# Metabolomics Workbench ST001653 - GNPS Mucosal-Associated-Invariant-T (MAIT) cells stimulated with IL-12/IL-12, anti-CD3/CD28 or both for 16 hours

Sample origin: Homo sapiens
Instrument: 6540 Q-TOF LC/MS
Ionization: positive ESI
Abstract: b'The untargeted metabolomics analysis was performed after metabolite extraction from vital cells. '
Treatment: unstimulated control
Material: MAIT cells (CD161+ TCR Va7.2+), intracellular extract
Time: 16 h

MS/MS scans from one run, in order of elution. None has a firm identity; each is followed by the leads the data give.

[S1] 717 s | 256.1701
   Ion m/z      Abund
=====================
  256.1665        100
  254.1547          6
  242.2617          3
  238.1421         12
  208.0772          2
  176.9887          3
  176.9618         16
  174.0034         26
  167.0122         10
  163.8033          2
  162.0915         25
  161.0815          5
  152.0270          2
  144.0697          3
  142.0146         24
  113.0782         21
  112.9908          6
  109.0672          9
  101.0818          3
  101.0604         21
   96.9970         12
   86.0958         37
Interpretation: By mass alone: 86.0958 C5H12N+. Often a marker: 86.0958 (leucine or isoleucine immonium); isomers are possible.

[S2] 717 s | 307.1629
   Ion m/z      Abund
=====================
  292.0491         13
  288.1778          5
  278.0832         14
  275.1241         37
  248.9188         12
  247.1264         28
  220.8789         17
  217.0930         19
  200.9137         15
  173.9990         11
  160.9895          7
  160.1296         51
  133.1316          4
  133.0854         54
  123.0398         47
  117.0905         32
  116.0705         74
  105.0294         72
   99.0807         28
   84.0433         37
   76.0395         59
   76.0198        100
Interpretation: By mass alone: 116.0705 C5H10NO2+, 99.0807 C6H11O+, 76.0395 C2H6NO2+.

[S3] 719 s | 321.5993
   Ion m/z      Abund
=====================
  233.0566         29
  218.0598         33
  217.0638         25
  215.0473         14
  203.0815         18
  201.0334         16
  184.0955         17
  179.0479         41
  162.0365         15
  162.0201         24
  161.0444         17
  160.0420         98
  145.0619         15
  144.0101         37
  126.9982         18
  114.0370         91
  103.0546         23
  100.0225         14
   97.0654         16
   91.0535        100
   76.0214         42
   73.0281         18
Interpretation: By mass alone: 103.0546 C8H7+, 97.0654 C6H9O+, 91.0535 C7H7+, 73.0281 C3H5O2+. Often a marker: 91.0535 (benzyl or tropylium); isomers are possible.
